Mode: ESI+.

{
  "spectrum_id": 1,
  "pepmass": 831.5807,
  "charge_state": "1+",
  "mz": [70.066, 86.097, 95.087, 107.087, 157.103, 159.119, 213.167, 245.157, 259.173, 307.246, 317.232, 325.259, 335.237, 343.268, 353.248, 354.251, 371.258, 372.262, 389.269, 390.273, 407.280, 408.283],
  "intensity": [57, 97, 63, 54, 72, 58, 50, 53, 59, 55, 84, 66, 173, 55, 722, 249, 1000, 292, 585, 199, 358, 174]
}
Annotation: Low-mass fragments fit 107.087 C8H11+, 86.097 C5H12N+, 70.066 C4H8N+. Elutes at 3.7 min.

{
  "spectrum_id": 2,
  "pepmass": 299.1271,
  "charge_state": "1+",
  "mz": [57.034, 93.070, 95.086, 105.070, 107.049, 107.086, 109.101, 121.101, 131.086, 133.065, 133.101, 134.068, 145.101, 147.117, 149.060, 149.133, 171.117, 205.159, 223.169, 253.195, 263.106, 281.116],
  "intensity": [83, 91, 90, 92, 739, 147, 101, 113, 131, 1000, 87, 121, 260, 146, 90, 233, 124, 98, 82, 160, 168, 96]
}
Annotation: [M+H]+ of C18H18O4, probably Enterolactone, O=C1OCC(Cc2cccc(O)c2)C1Cc1cccc(O)c1. Likely class: Furanoid lignans. Elutes at 3.8 min.
Possible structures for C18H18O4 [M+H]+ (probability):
  Enterolactone, O=C1OCC(Cc2cccc(O)c2)C1Cc1cccc(O)c1 (0.75)
  4,5-bis[(3-hydroxyphenyl)methyl]oxolan-3-one, O=C1COC(Cc2cccc(O)c2)C1Cc1cccc(O)c1 (0.04)
  none of these (0.21)
Annotated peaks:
  281.116: C18H17O3+ (loss of H2O)
  263.106: C18H15O2+ (loss of 2 H2O)
  171.117: C13H15+
  149.060: C9H9O2+
  147.117: C11H15+
  145.101: C11H13+
  133.101: C10H13+
  133.065: C9H9O+
  131.086: C10H11+
  121.101: C9H13+
  109.101: C8H13+
  107.086: C8H11+
  107.049: C7H7O+
  105.070: C8H9+
  95.086: C7H11+
  93.070: C7H9+
  57.034: C3H5O+

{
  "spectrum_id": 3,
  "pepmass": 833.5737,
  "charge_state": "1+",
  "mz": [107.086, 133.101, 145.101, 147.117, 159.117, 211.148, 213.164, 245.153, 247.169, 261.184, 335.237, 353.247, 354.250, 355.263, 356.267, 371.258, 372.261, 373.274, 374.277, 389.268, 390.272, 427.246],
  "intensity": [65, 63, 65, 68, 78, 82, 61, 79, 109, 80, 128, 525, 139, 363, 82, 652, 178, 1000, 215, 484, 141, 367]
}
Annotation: Low-mass fragments fit 159.117 C12H15+, 147.117 C11H15+, 145.101 C11H13+, 133.101 C10H13+, 107.086 C8H11+. Elutes at 3.9 min.

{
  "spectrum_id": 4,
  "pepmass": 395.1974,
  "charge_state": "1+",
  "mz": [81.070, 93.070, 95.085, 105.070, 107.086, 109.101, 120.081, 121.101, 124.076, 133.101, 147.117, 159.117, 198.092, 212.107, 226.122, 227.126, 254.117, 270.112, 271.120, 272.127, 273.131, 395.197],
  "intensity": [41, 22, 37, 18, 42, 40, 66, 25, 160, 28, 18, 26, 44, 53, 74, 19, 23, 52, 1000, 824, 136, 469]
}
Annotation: Ion formula probably C23H27N2O4+. Elutes at 3.7 min.
Annotated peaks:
  395.197: C23H27N2O4+ precursor
  272.127: C16H18NO3+
  271.120: C16H17NO3+•
  270.112: C16H16NO3+
  226.122: C15H16NO+
  212.107: C14H14NO+
  198.092: C13H12NO+
  124.076: C7H10NO+
  120.081: C8H10N+
  109.101: C8H13+
  107.086: C8H11+
  81.070: C6H9+

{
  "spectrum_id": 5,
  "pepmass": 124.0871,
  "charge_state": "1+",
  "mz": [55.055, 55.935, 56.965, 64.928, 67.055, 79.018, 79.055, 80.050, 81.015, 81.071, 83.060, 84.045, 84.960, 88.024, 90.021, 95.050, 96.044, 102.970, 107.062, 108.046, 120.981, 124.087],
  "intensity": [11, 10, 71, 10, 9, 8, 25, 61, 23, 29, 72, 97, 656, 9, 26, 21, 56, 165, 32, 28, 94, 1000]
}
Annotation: Ion formula probably C6H10N3+. The call may need more than this one scan. Elutes at 3.7 min.

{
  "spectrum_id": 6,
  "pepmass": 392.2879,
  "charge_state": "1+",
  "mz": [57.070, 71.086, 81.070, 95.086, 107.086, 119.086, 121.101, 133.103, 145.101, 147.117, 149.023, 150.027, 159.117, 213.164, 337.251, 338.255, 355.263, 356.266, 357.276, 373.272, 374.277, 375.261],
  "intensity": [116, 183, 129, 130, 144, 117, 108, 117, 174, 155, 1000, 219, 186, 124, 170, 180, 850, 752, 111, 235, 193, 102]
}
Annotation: Composition C24H39O4+; not identified further. Likely class: Steroids and steroid derivatives. The selected precursor is its M+1 isotope peak. Elutes at 3.7 min.

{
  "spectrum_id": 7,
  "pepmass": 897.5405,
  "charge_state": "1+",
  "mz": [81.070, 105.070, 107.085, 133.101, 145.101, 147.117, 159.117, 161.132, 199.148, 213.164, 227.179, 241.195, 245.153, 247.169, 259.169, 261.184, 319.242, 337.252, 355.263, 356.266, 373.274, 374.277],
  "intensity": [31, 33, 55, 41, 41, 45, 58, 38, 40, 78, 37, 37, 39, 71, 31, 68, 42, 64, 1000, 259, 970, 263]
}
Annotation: Low-mass fragments fit 159.117 C12H15+, 107.085 C8H11+. Elutes at 3.8 min.

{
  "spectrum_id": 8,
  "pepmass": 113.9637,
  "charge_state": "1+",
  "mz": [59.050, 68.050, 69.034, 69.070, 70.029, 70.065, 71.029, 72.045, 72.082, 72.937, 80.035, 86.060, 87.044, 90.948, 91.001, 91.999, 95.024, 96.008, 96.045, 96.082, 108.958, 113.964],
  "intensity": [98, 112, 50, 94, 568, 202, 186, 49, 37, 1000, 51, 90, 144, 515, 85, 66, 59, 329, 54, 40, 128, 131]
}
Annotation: Likely iron adduct ion: FeC2H4NO+. Elutes at 3.8 min.

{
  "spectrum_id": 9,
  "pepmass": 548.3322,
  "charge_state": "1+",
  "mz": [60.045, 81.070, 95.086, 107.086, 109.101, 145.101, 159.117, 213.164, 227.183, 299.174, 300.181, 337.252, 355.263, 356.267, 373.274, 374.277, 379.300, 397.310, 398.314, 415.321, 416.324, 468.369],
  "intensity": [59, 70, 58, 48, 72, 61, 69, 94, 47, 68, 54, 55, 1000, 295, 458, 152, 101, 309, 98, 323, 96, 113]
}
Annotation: Formula candidates: C25H52NNaO8P+ (score 0.12, explains 100%). Mass differences fit HPO3 to 468.369. Low-mass fragments fit 159.117 C12H15+, 145.101 C11H13+, 109.101 C8H13+, 95.086 C7H11+, 81.070 C6H9+, 60.045 C2H6NO+. Elutes at 3.8 min.

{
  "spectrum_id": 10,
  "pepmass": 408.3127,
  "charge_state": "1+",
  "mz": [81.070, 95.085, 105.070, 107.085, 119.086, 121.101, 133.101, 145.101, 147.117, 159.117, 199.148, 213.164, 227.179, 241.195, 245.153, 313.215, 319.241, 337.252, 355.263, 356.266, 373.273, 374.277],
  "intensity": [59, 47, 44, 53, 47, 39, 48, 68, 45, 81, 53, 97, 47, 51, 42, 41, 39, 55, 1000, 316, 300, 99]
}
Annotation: [M+NH4]+ of C24H38O4; a weak lead is 7alpha-hydroxy-3-oxo-5beta-cholan-24-oate, CC(CCC(=O)O)C1CCC2C3C(O)CC4CC(=O)CCC4(C)C3CCC12C or something close to it. Likely class: Steroids and steroid derivatives. Elutes at 3.8 min.
Possible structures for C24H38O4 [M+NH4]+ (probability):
  Apocholic acid, CC(CCC(=O)O)C1CCC2=C3CCC4CC(O)CCC4(C)C3CC(O)C21C (0.30)
  7alpha-hydroxy-3-oxo-5beta-cholan-24-oate, CC(CCC(=O)O)C1CCC2C3C(O)CC4CC(=O)CCC4(C)C3CCC12C (0.12)
  none of these (0.58)
Annotated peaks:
  373.273: C24H37O3+ (loss of H2O + NH3)
  355.263: C24H35O2+ (loss of 2 H2O + NH3)
  337.252: C24H33O+ (loss of H9NO3)
  313.215: C21H29O2+ (loss of C3H13NO2)
  213.164: C16H21+
  199.148: C15H19+
  159.117: C12H15+
  147.117: C11H15+
  145.101: C11H13+
  133.101: C10H13+
  119.086: C9H11+
  107.085: C8H11+
  105.070: C8H9+
  95.085: C7H11+
  81.070: C6H9+

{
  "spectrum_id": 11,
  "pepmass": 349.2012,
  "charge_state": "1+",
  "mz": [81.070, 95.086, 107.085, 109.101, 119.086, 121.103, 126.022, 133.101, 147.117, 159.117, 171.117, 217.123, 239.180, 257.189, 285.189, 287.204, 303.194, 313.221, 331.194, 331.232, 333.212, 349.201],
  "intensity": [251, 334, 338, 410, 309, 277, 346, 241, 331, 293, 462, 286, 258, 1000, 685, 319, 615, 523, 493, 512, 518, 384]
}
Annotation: Likely formula C20H28O5 ([M+H]+, ion C20H29O5+). Elutes at 3.7 min.
Annotated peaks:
  349.201: C20H29O5+ precursor
  303.194: C19H27O3+ (loss of CH2O2)
  257.189: C18H25O+ (loss of C2H4O4)
  239.180: C18H23+
  217.123: C14H17O2+
  171.117: C13H15+
  159.117: C12H15+
  147.117: C11H15+
  133.101: C10H13+
  119.086: C9H11+
  109.101: C8H13+
  107.085: C8H11+
  95.086: C7H11+
  81.070: C6H9+

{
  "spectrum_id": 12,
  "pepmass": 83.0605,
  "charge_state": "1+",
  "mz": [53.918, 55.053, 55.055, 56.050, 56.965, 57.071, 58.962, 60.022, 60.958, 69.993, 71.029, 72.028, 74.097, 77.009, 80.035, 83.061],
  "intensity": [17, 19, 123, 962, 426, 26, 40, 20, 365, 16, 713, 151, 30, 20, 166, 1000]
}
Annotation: Composition C4H7N2+; not identified further. A better scan would help confirm this. Elutes at 3.7 min.

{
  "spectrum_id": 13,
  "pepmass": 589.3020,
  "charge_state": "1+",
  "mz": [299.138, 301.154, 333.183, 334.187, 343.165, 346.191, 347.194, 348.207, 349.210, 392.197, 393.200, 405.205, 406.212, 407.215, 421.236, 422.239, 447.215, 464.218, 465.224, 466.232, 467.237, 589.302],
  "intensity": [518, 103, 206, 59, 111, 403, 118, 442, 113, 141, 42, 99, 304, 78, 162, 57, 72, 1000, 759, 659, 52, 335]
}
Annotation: Likely formula C33H40N4O6 ([M+H]+, ion C33H41N4O6+). Likely class: Tetrapyrroles and derivatives. Elutes at 3.8 min.
Possible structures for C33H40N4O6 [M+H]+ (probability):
  CC=C1C(=CC2=NC(=Cc3[nH]c(CC4NC(=O)C(CC)=C4C)c(C)c3CCC(=O)O)C(CCC(=O)O)=C2C)NC(=O)C1C (in silico) (0.13)
  none of these (0.87)
Annotated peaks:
  589.302: C33H41N4O6+ precursor
  466.232: C26H32N3O5+
  465.224: C26H31N3O5+•
  464.218: C26H30N3O5+
  447.215: C28H31O5+
  406.212: C24H28N3O3+
  392.197: C23H26N3O3+
  348.207: C22H26N3O+
  346.191: C22H24N3O+
  343.165: C19H23N2O4+
  301.154: C17H21N2O3+
  299.138: C17H19N2O3+

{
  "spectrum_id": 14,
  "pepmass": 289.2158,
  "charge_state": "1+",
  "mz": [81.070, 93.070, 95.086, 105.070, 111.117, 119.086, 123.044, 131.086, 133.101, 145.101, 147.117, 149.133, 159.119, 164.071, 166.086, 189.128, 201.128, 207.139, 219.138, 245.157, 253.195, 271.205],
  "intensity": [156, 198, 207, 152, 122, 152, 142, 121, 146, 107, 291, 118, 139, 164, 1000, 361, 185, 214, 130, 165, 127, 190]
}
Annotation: Composition C19H29O2+; not identified further. A better scan would help confirm this. Elutes at 3.8 min.
Annotated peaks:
  271.205: C19H27O+ (loss of H2O)
  253.195: C19H25+ (loss of 2 H2O)
  219.138: C14H19O2+ (loss of C5H10)
  207.139: C13H19O2+ (loss of C6H10)
  201.128: C14H17O+ (loss of C5H12O)
  189.128: C13H17O+
  149.133: C11H17+
  147.117: C11H15+
  145.101: C11H13+
  133.101: C10H13+
  131.086: C10H11+
  123.044: C7H7O2+
  119.086: C9H11+
  111.117: C8H15+
  105.070: C8H9+
  95.086: C7H11+
  93.070: C7H9+
  81.070: C6H9+

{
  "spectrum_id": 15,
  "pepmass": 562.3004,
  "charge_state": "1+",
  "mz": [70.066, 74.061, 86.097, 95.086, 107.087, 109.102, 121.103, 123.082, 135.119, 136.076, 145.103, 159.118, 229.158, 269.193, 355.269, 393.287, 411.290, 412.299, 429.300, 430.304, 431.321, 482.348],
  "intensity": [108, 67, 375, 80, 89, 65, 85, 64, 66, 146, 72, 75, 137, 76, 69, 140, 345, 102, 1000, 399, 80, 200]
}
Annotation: Composition C27H48NO9S+; not identified further. Elutes at 3.8 min.

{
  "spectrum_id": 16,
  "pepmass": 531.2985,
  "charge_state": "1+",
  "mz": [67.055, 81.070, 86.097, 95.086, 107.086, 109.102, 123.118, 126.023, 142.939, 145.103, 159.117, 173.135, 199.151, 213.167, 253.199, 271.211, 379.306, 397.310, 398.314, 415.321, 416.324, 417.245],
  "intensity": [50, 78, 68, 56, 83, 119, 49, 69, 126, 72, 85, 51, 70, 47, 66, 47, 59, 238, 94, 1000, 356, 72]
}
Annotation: Ion formula probably C27H47O8S+. This ion alone may not settle the call. Elutes at 3.8 min.

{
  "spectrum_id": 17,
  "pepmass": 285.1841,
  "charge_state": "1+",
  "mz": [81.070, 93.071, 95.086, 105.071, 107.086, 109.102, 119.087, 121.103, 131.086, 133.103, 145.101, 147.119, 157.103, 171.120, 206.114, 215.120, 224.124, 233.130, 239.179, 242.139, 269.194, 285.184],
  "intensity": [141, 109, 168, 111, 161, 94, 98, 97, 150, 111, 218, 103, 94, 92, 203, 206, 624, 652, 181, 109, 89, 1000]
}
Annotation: Composition C19H25O2+; not identified further. A better scan would help confirm this. Elutes at 3.8 min.

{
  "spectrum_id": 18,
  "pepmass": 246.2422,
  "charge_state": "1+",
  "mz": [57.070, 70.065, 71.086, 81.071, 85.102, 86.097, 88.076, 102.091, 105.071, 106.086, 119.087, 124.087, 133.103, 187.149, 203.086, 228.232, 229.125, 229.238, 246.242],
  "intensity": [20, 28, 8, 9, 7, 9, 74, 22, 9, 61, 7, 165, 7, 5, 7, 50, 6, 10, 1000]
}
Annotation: Composition C14H32NO2+; not identified further. Likely class: Fatty Acyls. Elutes at 3.7 min.
Annotated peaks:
  246.242: C14H32NO2+ precursor
  228.232: C14H30NO+ (loss of H2O)
  85.102: C6H13+
  81.071: C6H9+
  71.086: C5H11+
  57.070: C4H9+

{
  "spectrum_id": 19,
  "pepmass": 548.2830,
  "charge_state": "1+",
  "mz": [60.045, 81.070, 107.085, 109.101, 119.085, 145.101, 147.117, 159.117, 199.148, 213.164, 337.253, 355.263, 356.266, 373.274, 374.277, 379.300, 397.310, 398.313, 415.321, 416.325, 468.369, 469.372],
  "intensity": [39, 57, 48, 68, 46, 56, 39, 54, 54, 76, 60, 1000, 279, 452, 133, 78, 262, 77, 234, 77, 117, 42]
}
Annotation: Low-mass fragments fit 159.117 C12H15+, 145.101 C11H13+, 109.101 C8H13+, 81.070 C6H9+. Elutes at 3.8 min.

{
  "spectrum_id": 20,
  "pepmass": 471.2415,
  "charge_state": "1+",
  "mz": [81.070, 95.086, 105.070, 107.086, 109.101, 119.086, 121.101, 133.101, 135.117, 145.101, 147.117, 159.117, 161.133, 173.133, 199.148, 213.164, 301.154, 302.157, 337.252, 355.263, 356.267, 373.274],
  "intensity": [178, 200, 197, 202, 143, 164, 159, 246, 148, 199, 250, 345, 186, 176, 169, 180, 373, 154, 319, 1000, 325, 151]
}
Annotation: Ion formula probably C24H39O7S+. Likely class: Steroids and steroid derivatives. Elutes at 3.7 min.
Annotated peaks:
  373.274: C24H37O3+ (loss of H2O4S)
  213.164: C16H21+
  199.148: C15H19+
  173.133: C13H17+
  161.133: C12H17+
  159.117: C12H15+
  147.117: C11H15+
  145.101: C11H13+
  135.117: C10H15+
  133.101: C10H13+
  121.101: C9H13+
  119.086: C9H11+
  109.101: C8H13+
  107.086: C8H11+
  105.070: C8H9+
  95.086: C7H11+
  81.070: C6H9+

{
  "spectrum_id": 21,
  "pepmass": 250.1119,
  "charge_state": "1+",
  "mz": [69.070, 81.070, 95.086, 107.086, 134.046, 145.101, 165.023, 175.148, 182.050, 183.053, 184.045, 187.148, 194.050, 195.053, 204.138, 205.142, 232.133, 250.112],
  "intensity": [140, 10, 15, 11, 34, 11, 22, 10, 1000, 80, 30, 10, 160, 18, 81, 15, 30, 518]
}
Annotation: Tentatively N-(3-methylbut-2-enyl)-2-methylsulfanyl-7H-purin-6-amine, CSc1nc(NCC=C(C)C)c2[nH]cnc2n1 (C11H15N5S, [M+H]+). Likely class: Imidazopyrimidines. Elutes at 3.7 min.
Possible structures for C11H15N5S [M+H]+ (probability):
  N-(3-methylbut-2-enyl)-2-methylsulfanyl-7H-purin-6-amine, CSc1nc(NCC=C(C)C)c2[nH]cnc2n1 (0.69)
  none of these (0.31)
Annotated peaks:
  250.112: C11H16N5S+ precursor
  194.050: C7H8N5S+ (loss of C4H8)
  182.050: C6H8N5S+ (loss of C5H8)
  69.070: C5H9+

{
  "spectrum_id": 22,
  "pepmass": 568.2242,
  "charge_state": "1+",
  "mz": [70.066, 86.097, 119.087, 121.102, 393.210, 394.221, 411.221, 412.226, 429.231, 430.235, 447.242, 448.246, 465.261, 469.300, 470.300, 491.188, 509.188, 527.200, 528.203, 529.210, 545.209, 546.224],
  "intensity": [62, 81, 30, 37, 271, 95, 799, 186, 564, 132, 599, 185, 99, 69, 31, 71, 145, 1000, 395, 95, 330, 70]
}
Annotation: Low-mass fragments fit 86.097 C5H12N+, 70.066 C4H8N+. Elutes at 3.8 min.

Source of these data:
Sample origin: Mus musculus
MS platform: Q-Exactive
Preparation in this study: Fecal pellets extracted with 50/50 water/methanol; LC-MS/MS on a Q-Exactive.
Extract: 50/50 water/methanol
Time: collection 10
Treatment: room air control
Medium: high-fat diet
Cage: 3
Material: feces
Genotype: LDLR knockout
Setting: On counter
Dose: 8 weeks
Latitude and longitude as deposited: 32.84 N, 117.26 W
Project: Mouse Fecal Metabolites
Keywords: Mouse, Fecal, Feces
